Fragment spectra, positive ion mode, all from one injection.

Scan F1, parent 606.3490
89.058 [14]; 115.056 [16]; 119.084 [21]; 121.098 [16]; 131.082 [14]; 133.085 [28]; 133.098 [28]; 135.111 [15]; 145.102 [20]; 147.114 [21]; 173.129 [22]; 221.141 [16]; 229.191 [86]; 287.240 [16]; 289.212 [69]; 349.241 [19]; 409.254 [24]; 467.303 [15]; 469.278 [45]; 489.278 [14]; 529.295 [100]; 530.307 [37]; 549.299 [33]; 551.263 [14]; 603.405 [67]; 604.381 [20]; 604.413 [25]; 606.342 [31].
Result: Tentative composition C29H52NO12+. A better scan would help confirm this. Much of the strong signal is not assigned to this ion. RT = 362 s

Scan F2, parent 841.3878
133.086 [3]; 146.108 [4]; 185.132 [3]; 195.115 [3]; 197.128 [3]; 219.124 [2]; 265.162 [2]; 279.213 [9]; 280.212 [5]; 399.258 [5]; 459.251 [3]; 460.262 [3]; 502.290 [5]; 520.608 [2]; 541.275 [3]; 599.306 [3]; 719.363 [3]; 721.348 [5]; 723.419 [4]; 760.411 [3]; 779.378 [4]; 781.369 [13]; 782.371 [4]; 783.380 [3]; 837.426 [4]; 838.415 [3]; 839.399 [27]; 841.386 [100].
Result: Tentative composition C39H62NaO18+. Another ion of the same compound would help confirm this. RT = 363 s

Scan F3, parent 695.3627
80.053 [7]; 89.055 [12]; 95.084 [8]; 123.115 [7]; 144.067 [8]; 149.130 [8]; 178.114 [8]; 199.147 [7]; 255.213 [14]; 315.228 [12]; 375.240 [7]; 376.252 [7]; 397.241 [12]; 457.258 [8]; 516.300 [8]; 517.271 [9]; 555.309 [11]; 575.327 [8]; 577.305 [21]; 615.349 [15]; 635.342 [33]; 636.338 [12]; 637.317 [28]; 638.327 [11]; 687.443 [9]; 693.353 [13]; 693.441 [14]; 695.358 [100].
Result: Tentative composition C34H56NaO13+. A better scan would help confirm this. RT = 363 s

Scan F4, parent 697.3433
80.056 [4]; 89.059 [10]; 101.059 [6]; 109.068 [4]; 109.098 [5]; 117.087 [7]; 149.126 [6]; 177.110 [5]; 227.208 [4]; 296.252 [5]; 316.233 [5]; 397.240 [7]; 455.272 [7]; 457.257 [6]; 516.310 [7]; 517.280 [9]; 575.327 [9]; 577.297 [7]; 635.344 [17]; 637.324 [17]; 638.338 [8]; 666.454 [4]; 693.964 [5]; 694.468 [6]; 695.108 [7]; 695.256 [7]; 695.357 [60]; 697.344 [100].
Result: Tentative composition C33H54NaO14+. A better scan would help confirm this. RT = 364 s

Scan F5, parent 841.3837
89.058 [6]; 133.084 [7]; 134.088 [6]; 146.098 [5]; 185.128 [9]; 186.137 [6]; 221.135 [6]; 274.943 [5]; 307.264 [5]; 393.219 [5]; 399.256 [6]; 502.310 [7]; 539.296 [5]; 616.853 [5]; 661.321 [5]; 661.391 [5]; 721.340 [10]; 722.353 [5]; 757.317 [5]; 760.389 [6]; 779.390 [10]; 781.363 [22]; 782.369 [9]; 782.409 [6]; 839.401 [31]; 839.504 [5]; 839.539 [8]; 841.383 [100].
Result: Tentative composition C39H62NaO18+. Another ion of the same compound would help confirm this. RT = 364 s

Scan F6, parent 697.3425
87.043 [3] <C4H7O2+>; 89.060 [6] <C4H9O2+>; 101.059 [3] <C5H9O2+>; 133.081 [4]; 133.104 [3]; 173.133 [4] <C13H17+>; 177.113 [3]; 188.106 [3]; 255.206 [5]; 256.216 [3]; 395.311 [3] <C22H44NaO4+>; 397.235 [5] <C23H34NaO4+>; 399.250 [4]; 457.258 [6] <C25H38NaO6+>; 503.301 [3] <C29H43O7+ (loss of C4H11NaO7)>; 517.278 [11] <C27H42NaO8+ (loss of C6H12O6)>; 521.341 [3] <C28H50NaO7+ (loss of C5H4O7)>; 575.324 [3]; 577.301 [14]; 578.302 [3]; 635.339 [10] <C32H52NaO11+ (loss of CH2O3)>; 637.322 [19]; 638.320 [5]; 639.332 [3] <C31H52NaO12+ (loss of C2H2O2)>; 694.338 [3]; 695.365 [31]; 695.436 [7]; 697.343 [100] <C33H54NaO14+ (precursor)>.
Result: Tentative composition C33H54NaO14+. A better scan would help confirm this. RT = 365 s

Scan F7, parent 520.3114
89.056 [11]; 123.111 [8]; 133.099 [11]; 147.114 [13]; 161.129 [6]; 163.151 [5]; 184.068 [7]; 187.145 [7]; 203.178 [100] <C15H23+>; 204.186 [7]; 205.787 [6]; 221.189 [8] <C15H25O+>; 321.234 [10]; 403.244 [5]; 407.290 [5]; 413.128 [5]; 441.282 [13] <C24H41O7+ (loss of CH5NO3)>; 443.260 [42]; 444.269 [11] <C23H40O8+•>; 449.170 [11]; 455.166 [6]; 463.263 [8]; 472.179 [11]; 476.122 [5]; 477.178 [6]; 495.249 [6]; 517.368 [6]; 518.262 [7].
Result: Tentative composition C25H46NO10+. RT = 365 s

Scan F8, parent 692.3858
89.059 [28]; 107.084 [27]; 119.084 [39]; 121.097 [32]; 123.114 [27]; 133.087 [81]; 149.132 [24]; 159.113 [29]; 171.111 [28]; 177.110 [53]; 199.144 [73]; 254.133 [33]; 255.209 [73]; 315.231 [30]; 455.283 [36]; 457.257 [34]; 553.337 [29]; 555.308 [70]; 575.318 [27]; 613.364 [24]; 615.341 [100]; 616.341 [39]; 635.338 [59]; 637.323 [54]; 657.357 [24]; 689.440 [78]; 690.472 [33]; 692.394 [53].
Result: Low-mass fragments fit 149.132 C11H17+, 89.059 C4H9O2+. Often a marker: 89.059 (polyethylene glycol unit); isomers are possible. RT = 365 s

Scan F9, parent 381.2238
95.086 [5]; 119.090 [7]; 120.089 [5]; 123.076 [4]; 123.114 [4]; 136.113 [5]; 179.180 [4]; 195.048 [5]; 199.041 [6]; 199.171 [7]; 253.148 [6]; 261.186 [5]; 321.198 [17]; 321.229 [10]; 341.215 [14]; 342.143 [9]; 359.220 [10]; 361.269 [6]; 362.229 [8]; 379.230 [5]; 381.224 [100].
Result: Tentative composition C19H34NaO6+. A better scan would help confirm this. RT = 365 s

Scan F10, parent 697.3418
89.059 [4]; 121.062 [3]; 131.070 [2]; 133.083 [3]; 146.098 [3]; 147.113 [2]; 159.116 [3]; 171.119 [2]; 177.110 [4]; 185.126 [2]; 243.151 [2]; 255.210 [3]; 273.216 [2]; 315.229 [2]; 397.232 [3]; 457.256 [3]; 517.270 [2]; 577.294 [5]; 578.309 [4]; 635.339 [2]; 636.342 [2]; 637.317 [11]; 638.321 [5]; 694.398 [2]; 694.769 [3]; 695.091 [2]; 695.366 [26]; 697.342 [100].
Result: Tentative composition C33H54NaO14+. A better scan would help confirm this. RT = 366 s

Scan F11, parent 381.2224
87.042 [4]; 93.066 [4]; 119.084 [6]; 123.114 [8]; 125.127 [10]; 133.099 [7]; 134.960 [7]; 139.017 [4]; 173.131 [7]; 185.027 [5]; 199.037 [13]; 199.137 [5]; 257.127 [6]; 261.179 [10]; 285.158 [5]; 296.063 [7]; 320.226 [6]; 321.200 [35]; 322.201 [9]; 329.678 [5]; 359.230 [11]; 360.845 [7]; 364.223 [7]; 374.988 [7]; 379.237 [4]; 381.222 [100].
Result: Tentative composition C19H34NaO6+. A better scan would help confirm this. RT = 366 s

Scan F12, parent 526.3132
81.067 [8]; 88.036 [8]; 93.069 [7] <C7H9+>; 105.070 [6] <C8H9+>; 106.049 [22]; 119.084 [7]; 133.099 [19]; 147.112 [19]; 149.132 [5] <C11H17+>; 173.018 [7]; 199.167 [17]; 203.180 [62] <C15H23+>; 204.180 [14]; 260.040 [6]; 341.303 [100] <C21H41O3+ (loss of C3H8NO6P)>; 342.306 [21]; 343.319 [7] <C21H43O3+ (loss of C3H6NO6P)>; 345.201 [14] <C14H34O7P+ (loss of C10H15NO2)>; 354.296 [6]; 405.226 [30]; 421.276 [19]; 422.277 [11]; 465.250 [24]; 466.250 [7]; 467.295 [5]; 508.298 [15]; 523.291 [31]; 524.303 [18].
Result: Likely the lipid LPS 18:0 (C24H48NO9P, [M+H]+). RT = 367 s

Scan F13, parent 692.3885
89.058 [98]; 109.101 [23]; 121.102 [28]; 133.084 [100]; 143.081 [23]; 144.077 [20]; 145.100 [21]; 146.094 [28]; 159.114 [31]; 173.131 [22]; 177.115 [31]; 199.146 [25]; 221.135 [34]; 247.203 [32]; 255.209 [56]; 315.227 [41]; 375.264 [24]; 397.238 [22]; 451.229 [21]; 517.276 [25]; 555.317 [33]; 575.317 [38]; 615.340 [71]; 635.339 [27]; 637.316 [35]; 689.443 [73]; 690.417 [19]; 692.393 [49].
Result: Tentative composition C33H58NO14+. A better scan would help confirm this. RT = 367 s

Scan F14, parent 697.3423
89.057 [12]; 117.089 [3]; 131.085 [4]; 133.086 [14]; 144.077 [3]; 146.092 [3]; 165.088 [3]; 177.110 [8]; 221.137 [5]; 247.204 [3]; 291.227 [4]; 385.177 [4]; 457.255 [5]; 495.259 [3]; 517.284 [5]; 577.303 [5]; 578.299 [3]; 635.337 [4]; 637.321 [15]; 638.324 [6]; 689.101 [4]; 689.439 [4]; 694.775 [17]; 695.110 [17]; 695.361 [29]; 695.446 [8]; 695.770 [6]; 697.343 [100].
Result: Tentative composition C33H54NaO14+. A better scan would help confirm this. RT = 368 s

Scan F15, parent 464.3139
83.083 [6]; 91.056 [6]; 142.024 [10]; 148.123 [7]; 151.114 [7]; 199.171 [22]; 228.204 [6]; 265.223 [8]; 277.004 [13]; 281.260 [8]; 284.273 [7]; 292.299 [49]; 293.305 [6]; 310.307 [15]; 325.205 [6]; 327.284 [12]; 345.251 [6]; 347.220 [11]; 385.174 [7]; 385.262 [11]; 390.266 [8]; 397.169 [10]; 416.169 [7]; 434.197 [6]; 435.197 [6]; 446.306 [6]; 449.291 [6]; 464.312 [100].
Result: Ion formula C23H47NO6P+; adduct and structure open. A better scan would help confirm this. RT = 368 s

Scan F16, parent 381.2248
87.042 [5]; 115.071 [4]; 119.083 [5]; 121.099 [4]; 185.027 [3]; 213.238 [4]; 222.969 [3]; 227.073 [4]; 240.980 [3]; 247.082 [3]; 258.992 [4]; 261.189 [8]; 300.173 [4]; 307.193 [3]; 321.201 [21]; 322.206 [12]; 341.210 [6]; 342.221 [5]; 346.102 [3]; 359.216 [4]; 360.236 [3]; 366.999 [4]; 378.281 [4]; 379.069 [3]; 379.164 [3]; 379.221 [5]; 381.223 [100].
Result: Tentative composition C19H34NaO6+. A better scan would help confirm this. RT = 368 s

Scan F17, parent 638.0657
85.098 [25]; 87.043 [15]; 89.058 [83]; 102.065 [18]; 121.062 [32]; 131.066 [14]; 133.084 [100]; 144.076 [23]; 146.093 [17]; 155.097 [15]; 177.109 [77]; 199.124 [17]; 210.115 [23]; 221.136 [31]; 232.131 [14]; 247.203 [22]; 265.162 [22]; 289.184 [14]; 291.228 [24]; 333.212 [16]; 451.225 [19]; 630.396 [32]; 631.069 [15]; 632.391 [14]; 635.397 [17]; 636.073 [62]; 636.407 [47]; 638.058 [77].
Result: Low-mass fragments fit 144.076 C5H10N3O2+, 102.065 C3H8N3O+, 87.043 C4H7O2+. RT = 369 s

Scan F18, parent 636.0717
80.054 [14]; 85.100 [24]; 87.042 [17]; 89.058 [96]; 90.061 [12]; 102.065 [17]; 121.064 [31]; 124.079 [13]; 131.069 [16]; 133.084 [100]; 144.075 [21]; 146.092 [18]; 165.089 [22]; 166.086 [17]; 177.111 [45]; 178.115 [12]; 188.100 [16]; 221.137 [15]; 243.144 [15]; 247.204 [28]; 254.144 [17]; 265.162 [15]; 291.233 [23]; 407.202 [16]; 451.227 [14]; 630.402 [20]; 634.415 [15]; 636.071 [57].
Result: Low-mass fragments fit 146.092 C5H12N3O2+, 102.065 C3H8N3O+, 85.100 C6H13+. RT = 370 s

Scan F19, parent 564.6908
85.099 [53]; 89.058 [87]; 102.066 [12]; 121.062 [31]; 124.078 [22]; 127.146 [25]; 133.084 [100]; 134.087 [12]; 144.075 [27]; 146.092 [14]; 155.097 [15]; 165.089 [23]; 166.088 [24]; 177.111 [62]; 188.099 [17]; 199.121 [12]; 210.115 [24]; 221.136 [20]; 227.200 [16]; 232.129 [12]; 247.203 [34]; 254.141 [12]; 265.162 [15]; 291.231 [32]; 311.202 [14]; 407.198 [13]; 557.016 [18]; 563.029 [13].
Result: Low-mass fragments fit 102.066 C3H8N3O+. RT = 372 s

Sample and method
Species: Homo sapiens
Mass spectrometer: maXis impact HD
Preparation in this study: Fecal swabs extracted with 90% ethanol, sonicated, dried and resuspended. Reverse-phase UHPLC (Kinetex C18) with a Bruker maXis Impact HD qTOF, positive ESI, data-dependent MS/MS, 13 min gradient.
Material: stool (fecal swab)
Method: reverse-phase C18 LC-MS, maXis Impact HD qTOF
Extract: 90% ethanol-water
Dataset: American Gut Phase 1 - Metabolomics
Accession: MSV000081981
